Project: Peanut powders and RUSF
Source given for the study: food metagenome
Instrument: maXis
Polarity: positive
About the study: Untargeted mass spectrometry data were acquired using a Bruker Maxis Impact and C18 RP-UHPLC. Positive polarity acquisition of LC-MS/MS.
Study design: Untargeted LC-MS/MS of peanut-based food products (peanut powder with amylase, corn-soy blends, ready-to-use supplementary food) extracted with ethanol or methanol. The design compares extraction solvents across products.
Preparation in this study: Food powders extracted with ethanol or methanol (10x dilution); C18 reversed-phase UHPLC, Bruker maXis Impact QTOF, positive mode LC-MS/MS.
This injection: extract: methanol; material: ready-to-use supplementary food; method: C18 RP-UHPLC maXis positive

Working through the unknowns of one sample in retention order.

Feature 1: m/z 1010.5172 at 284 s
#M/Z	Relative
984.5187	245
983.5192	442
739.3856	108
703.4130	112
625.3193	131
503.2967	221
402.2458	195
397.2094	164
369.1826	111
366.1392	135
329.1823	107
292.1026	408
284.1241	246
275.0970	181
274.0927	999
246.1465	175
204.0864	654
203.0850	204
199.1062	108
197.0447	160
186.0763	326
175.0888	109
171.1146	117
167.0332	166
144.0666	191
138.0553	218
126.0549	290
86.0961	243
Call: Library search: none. No formula scored well. By mass alone: 126.0549 C6H8NO2+, 86.0961 C5H12N+. Commonly read as 86.0961 (leucine or isoleucine immonium), though other structures fit.

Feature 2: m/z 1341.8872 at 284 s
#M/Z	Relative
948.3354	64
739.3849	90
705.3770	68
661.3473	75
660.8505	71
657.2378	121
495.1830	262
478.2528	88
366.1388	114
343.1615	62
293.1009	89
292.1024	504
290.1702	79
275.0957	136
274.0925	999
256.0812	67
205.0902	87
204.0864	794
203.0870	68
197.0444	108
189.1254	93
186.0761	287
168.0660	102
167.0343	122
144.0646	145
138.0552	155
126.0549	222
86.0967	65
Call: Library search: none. No formula scored well. By mass alone: 144.0646 C6H10NO3+, 138.0552 C7H8NO2+, 126.0549 C6H8NO2+, 86.0967 C5H12N+.

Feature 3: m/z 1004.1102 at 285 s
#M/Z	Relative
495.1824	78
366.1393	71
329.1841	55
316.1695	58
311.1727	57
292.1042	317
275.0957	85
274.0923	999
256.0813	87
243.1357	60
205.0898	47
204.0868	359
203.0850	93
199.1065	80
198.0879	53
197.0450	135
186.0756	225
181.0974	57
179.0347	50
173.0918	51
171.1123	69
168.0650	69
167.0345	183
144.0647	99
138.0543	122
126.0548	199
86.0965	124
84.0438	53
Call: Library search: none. No formula scored well. By mass alone: 168.0650 C8H10NO3+, 144.0647 C6H10NO3+, 126.0548 C6H8NO2+, 86.0965 C5H12N+, 84.0438 C4H6NO+.

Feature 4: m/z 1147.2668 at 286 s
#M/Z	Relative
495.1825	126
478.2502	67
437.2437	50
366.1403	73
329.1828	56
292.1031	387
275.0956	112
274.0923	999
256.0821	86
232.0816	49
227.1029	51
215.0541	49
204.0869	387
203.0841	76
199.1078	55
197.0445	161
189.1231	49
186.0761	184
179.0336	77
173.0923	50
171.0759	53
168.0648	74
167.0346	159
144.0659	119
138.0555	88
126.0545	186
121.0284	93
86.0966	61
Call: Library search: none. No formula scored well. By mass alone: 126.0545 C6H8NO2+, 86.0966 C5H12N+.

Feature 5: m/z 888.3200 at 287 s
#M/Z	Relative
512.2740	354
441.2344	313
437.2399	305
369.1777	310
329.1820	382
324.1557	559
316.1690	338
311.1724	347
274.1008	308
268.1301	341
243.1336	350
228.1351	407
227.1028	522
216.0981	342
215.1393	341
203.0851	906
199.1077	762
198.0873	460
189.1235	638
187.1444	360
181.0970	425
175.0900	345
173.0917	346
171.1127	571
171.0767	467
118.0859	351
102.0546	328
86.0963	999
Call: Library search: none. No formula scored well. By mass alone: 118.0859 C5H12NO2+, 102.0546 C4H8NO2+, 86.0963 C5H12N+. Commonly read as 86.0963 (leucine or isoleucine immonium), though other structures fit.

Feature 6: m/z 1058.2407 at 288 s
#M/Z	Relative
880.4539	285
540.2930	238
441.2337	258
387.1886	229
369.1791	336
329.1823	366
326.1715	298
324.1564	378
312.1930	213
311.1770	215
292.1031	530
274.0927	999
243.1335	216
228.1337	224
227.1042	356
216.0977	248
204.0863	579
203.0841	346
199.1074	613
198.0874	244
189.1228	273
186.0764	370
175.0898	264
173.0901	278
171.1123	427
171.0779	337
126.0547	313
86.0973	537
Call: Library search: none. No formula scored well. By mass alone: 126.0547 C6H8NO2+.

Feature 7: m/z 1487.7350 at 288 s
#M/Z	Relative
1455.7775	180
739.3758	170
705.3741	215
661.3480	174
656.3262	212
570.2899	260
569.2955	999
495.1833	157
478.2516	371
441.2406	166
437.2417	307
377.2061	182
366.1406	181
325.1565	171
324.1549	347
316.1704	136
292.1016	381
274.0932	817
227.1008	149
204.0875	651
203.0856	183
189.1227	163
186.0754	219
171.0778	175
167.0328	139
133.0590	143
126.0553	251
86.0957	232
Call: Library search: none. No formula scored well. By mass alone: 126.0553 C6H8NO2+, 86.0957 C5H12N+. Commonly read as 86.0957 (leucine or isoleucine immonium), though other structures fit.

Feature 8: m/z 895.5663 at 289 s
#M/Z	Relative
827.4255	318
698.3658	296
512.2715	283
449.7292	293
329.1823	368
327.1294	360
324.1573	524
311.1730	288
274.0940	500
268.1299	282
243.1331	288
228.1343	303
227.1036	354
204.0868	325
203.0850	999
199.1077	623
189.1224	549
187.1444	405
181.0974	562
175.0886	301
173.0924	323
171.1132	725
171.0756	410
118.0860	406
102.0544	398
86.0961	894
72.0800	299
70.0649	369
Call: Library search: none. No formula scored well. By mass alone: 171.0756 C7H11N2O3+, 118.0860 C5H12NO2+, 102.0544 C4H8NO2+, 86.0961 C5H12N+, 72.0800 C4H10N+, 70.0649 C4H8N+. Commonly read as 86.0961 (leucine or isoleucine immonium), 70.0649 (proline immonium), though other structures fit.

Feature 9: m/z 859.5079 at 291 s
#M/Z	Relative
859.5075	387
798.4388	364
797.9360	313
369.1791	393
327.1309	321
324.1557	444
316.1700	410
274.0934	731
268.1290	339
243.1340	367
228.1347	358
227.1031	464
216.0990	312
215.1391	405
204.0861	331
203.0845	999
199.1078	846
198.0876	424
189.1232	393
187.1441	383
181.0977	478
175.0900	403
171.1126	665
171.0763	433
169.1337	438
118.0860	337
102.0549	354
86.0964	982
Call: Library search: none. No formula scored well. By mass alone: 169.1337 C9H17N2O+, 118.0860 C5H12NO2+, 102.0549 C4H8NO2+, 86.0964 C5H12N+. Commonly read as 86.0964 (leucine or isoleucine immonium), though other structures fit.

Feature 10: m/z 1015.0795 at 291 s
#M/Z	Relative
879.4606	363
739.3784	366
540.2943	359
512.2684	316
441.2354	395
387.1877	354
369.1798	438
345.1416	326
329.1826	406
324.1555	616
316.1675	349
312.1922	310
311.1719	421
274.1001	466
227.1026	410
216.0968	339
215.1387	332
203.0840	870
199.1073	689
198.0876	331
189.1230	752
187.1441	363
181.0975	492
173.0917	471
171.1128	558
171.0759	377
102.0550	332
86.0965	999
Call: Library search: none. No formula scored well. By mass alone: 102.0550 C4H8NO2+, 86.0965 C5H12N+. Commonly read as 86.0965 (leucine or isoleucine immonium), though other structures fit.

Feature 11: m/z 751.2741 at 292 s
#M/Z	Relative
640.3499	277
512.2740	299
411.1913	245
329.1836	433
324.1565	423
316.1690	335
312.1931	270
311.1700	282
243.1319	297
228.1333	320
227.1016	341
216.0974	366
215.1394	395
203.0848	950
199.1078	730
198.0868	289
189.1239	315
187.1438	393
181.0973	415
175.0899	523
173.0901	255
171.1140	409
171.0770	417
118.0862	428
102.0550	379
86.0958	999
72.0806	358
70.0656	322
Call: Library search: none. No formula scored well. By mass alone: 118.0862 C5H12NO2+, 102.0550 C4H8NO2+, 86.0958 C5H12N+, 72.0806 C4H10N+, 70.0656 C4H8N+. Commonly read as 86.0958 (leucine or isoleucine immonium), 70.0656 (proline immonium), though other structures fit.

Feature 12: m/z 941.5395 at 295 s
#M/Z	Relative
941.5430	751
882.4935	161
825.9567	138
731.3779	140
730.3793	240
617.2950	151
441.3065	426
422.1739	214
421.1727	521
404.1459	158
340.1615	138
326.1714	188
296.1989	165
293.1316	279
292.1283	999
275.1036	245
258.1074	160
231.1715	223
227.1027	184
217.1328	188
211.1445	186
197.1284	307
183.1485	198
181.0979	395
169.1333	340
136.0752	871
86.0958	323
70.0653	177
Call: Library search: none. No formula scored well. By mass alone: 169.1333 C9H17N2O+, 136.0752 C8H10NO+, 86.0958 C5H12N+, 70.0653 C4H8N+. Commonly read as 136.0752 (tyrosine immonium), 86.0958 (leucine or isoleucine immonium), 70.0653 (proline immonium), though other structures fit.

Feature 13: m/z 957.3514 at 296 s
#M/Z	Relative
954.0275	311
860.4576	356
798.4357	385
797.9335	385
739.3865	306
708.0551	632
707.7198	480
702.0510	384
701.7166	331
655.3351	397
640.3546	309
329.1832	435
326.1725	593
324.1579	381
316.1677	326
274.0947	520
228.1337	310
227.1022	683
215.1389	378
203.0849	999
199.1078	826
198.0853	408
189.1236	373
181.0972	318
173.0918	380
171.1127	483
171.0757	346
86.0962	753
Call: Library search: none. No formula scored well. By mass alone: 171.0757 C7H11N2O3+, 86.0962 C5H12N+. Commonly read as 86.0962 (leucine or isoleucine immonium), though other structures fit.

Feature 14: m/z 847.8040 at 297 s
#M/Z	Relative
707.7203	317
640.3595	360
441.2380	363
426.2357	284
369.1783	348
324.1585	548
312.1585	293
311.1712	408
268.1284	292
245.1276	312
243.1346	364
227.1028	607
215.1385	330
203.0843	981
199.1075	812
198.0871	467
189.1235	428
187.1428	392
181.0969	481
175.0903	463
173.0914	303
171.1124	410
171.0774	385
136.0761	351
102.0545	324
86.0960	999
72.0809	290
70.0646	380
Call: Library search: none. No formula scored well. By mass alone: 102.0545 C4H8NO2+, 86.0960 C5H12N+, 72.0809 C4H10N+, 70.0646 C4H8N+. Commonly read as 86.0960 (leucine or isoleucine immonium), 70.0646 (proline immonium), though other structures fit.

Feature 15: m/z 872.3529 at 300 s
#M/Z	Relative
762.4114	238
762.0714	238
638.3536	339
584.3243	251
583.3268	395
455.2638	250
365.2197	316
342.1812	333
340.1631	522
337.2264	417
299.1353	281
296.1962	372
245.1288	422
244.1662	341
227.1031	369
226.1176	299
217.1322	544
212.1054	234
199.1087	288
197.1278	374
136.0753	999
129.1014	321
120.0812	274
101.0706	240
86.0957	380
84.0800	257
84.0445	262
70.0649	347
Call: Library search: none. No formula scored well. By mass alone: 136.0753 C8H10NO+, 120.0812 C8H10N+, 101.0706 C4H9N2O+, 86.0957 C5H12N+, 84.0800 C5H10N+, 84.0445 C4H6NO+, 70.0649 C4H8N+. Commonly read as 136.0753 (tyrosine immonium), 120.0812 (phenylalanine immonium), 86.0957 (leucine or isoleucine immonium), though other structures fit.

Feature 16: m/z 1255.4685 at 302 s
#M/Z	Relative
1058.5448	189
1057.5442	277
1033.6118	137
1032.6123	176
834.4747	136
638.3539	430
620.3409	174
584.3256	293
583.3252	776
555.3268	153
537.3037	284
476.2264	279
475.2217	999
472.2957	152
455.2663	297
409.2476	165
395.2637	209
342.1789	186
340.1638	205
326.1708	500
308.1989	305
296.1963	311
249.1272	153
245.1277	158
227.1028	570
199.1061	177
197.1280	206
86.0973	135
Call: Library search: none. No formula scored well.

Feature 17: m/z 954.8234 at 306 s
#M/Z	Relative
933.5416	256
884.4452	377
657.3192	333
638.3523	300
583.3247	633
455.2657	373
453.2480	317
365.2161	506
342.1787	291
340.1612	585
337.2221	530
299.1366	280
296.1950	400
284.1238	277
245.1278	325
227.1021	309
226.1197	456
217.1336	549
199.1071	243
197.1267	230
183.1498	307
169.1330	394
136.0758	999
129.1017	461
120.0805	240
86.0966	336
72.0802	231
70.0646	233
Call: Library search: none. No formula scored well. By mass alone: 169.1330 C9H17N2O+, 136.0758 C8H10NO+, 120.0805 C8H10N+, 86.0966 C5H12N+, 72.0802 C4H10N+, 70.0646 C4H8N+. Commonly read as 136.0758 (tyrosine immonium), 120.0805 (phenylalanine immonium), 86.0966 (leucine or isoleucine immonium), though other structures fit.

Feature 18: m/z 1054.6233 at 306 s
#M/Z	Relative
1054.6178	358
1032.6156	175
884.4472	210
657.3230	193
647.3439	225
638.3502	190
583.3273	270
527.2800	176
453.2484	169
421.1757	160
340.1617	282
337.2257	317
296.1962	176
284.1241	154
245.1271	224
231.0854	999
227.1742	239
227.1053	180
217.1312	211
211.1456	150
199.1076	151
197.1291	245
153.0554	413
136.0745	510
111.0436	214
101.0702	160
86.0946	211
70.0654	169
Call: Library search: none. No formula scored well. By mass alone: 101.0702 C4H9N2O+, 70.0654 C4H8N+. Commonly read as 70.0654 (proline immonium), though other structures fit.

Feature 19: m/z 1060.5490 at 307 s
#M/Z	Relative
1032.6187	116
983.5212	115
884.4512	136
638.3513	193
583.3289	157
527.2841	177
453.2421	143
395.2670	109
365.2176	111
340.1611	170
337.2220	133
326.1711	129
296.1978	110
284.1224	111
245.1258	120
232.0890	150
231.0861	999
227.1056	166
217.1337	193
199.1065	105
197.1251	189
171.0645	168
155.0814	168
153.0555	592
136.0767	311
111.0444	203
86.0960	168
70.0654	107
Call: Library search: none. No formula scored well. By mass alone: 111.0444 C6H7O2+, 86.0960 C5H12N+, 70.0654 C4H8N+. Commonly read as 86.0960 (leucine or isoleucine immonium), though other structures fit.
